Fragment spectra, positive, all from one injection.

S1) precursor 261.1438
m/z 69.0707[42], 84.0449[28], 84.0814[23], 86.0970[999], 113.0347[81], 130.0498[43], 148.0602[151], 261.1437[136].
Likely Leu-Glu, CC(C)CC(N)C(=O)NC(CCC(=O)O)C(=O)O or a close isomer (C11H20N2O5, [M+H]+). Class: Carboxylic acids and derivatives. Eluted at 2.3 min.
Structure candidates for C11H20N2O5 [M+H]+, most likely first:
  Leu-Glu, CC(C)CC(N)C(=O)NC(CCC(=O)O)C(=O)O 0.88
  something else 0.12
Peak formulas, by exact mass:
  261.1437 = precursor
  148.0602 = C5H10NO4+
  130.0498 = C5H8NO3+
  113.0347 = C4H5N2O2+
  86.0970 = C5H12N+
  69.0707 = C5H9+

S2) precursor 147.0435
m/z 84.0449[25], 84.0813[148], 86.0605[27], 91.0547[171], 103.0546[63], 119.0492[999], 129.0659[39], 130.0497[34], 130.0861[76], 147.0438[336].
Neutral losses: CO to 119.0492. Fragments with one fitting formula: 103.0546 C8H7+, 91.0547 C7H7+, 84.0813 C5H10N+. Commonly read as 91.0547 (benzyl or tropylium), though other structures fit. Eluted at 2.3 min.

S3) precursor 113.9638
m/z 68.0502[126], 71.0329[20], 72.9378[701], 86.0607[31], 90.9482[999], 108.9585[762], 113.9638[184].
Probably not a sample metabolite as such: iron adduct ion, FeC2H4NO+. Eluted at 2.4 min.

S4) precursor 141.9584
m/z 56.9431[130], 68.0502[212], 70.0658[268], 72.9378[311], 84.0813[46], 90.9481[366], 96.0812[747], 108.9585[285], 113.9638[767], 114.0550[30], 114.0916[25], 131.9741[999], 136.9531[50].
Likely inorganic or metal-containing ion. Eluted at 2.4 min.

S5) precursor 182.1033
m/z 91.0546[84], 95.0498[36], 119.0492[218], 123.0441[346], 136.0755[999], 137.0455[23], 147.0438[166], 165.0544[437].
Fragments with one fitting formula: 136.0755 C8H10NO+, 123.0441 C7H7O2+. Commonly read as 136.0755 (tyrosine immonium), though other structures fit. Eluted at 2.5 min.

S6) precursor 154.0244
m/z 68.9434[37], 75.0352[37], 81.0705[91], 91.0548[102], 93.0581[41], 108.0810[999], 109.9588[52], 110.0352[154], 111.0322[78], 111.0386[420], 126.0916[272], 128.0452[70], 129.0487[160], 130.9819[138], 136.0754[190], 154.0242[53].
Ion formula probably C5H4N3O3+. This spectrum alone may not be enough to confirm it. Eluted at 2.5 min.

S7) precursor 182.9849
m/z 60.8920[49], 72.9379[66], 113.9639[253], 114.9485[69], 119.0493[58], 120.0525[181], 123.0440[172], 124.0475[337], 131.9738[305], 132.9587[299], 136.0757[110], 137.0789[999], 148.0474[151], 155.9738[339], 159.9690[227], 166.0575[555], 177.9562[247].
Likely inorganic or metal-containing ion. A better scan would help confirm this. Eluted at 2.5 min.

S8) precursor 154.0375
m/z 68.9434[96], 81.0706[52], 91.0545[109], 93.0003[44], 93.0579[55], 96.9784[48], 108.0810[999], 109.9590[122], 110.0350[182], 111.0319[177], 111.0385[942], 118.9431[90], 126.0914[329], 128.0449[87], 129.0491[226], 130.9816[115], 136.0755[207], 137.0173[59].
Neutral losses: HNCO to 111.0319. Fragments with one fitting formula: 110.0350 C4H4N3O+, 91.0545 C7H7+. Eluted at 2.5 min.

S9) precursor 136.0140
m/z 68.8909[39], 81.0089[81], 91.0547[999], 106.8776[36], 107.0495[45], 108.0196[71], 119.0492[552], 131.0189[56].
Ion formula probably C5H2N3O2+. Another ion of the same compound would help confirm this. Some main peaks are unassigned, so the spectrum may be mixed. Eluted at 2.6 min.

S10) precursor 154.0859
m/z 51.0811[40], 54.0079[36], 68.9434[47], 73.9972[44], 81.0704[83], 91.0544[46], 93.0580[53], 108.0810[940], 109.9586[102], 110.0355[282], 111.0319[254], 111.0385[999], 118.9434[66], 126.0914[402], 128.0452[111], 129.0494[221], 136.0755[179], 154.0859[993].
Ion formula C8H12NO2+; adduct and structure open. Eluted at 2.6 min.
Peak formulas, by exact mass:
  154.0859 = precursor
  136.0755 = C8H10NO+
  126.0914 = C7H12NO+
  111.0319 = C5H5NO2+•
  108.0810 = C7H10N+
  91.0544 = C7H7+
  81.0704 = C6H9+

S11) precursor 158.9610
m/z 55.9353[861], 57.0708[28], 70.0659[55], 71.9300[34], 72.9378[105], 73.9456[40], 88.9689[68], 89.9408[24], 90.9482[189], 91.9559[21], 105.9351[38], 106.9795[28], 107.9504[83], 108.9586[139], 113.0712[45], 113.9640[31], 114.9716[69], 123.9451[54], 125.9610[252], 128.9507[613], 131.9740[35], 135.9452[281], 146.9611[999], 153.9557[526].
Likely inorganic or metal-containing ion. Eluted at 2.6 min.

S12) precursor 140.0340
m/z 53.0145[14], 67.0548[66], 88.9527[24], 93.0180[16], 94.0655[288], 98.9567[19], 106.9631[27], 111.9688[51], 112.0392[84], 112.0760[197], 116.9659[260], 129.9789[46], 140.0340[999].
Ion formula probably C6H6NO3+. This spectrum alone may not be enough to confirm it. Eluted at 2.6 min.

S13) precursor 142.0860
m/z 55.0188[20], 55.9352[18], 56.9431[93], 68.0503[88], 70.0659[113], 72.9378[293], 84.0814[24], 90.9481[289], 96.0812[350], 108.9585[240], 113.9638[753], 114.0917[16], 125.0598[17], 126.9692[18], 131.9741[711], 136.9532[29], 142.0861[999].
Ion formula probably C7H12NO2+. Some main peaks are unassigned, so the spectrum may be mixed. Eluted at 2.6 min.

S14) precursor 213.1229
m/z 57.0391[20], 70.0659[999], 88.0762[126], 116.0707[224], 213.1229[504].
[M+H]+ of C10H16N2O3; a weak lead is Pro-Pro, O=C(O)C1CCCN1C(=O)C1CCCN1 or something close to it. Class: Carboxylic acids and derivatives. Eluted at 2.6 min.
Structure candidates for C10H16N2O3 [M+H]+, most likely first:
  Pro-Pro, O=C(O)C1CCCN1C(=O)C1CCCN1 0.61
  something else 0.39
Peak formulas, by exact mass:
  213.1229 = precursor
  116.0707 = C5H10NO2+
  88.0762 = C4H10NO+
  70.0659 = C4H8N+

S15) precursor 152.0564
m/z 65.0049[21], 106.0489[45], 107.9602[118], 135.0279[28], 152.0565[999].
Ion formula C5H6N5O+; adduct and structure open. A better scan would help confirm this. Eluted at 2.6 min.

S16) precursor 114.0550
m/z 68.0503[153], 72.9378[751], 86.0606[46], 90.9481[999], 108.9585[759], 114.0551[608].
Ion formula probably C5H8NO2+. A better scan would help confirm this. Some main peaks are unassigned, so the spectrum may be mixed. Eluted at 2.6 min.

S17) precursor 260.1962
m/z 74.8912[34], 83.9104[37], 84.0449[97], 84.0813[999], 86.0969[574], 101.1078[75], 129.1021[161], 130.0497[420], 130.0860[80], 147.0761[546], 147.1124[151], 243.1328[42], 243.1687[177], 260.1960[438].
Likely H-Lys-Leu-OH, CC(C)CC(NC(=O)C(N)CCCCN)C(=O)O or a close isomer (C12H25N3O3, [M+H]+). Class: Carboxylic acids and derivatives. Eluted at 2.7 min.
Structure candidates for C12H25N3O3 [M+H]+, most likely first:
  Lysyl-Isoleucine, CCC(C)C(NC(=O)C(N)CCCCN)C(=O)O 0.09
  isoleucyl-lysine, CCC(C)C(N)C(=O)NC(CCCCN)C(=O)O 0.05
  H-Lys-Leu-OH, CC(C)CC(NC(=O)C(N)CCCCN)C(=O)O 0.05
  6-amino-2-(2-aminohexanoylamino)hexanoic acid, CCCCC(N)C(=O)NC(CCCCN)C(=O)O 0.03
  something else 0.78
Peak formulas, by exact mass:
  260.1960 = precursor
  147.1124 = C6H15N2O2+
  147.0761 = C5H11N2O3+
  130.0860 = C6H12NO2+
  130.0497 = C5H8NO3+
  129.1021 = C6H13N2O+
  101.1078 = C5H13N2+
  86.0969 = C5H12N+
  84.0813 = C5H10N+
  84.0449 = C4H6NO+

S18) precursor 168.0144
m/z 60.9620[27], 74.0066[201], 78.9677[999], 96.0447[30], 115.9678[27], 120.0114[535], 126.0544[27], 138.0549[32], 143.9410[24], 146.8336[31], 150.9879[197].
[M+H]+ of C4H9NO2S2, probably S-Methylthiocysteine, CSSCC(N)C(=O)O. Class: Carboxylic acids and derivatives. Eluted at 2.7 min.
Structure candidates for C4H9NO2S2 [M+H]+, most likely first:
  S-Methylthiocysteine, CSSCC(N)C(=O)O 0.74
  something else 0.26
Peak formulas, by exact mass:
  150.9879 = C4H7O2S2+
  120.0114 = C3H6NO2S+
  78.9677 = CH3S2+
  74.0066 = C2H4NS+

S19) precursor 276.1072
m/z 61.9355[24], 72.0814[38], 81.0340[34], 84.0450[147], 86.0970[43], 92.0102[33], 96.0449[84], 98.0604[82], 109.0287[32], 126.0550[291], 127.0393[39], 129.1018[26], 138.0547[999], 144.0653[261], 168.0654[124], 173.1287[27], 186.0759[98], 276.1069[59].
Likely N-Acetylmuramic Acid, CC(=O)NC1C(O)OC(CO)C(O)C1OC(C)C(=O)O or a close isomer (C11H19NO8, [M+H-H2O]+). Eluted at 2.7 min.
Structure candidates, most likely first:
  N-Acetylmuramic Acid, CC(=O)NC1C(O)OC(CO)C(O)C1OC(C)C(=O)O as [M+H-H2O]+ 0.46
  CC(O)=NC1C2OCC(O2)C(O)C1OC(C)C(=O)O as [M+H]+ 0.13
  something else 0.41
Peak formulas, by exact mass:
  276.1069 = precursor
  186.0759 = C8H12NO4+
  168.0654 = C8H10NO3+
  144.0653 = C6H10NO3+
  138.0547 = C7H8NO2+
  126.0550 = C6H8NO2+
  98.0604 = C5H8NO+
  96.0449 = C5H6NO+
  86.0970 = C5H12N+
  84.0450 = C4H6NO+

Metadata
Instrument: Q Exactive
Material: sewage sludge
Method: iterative inclusion list acquisition
Dataset: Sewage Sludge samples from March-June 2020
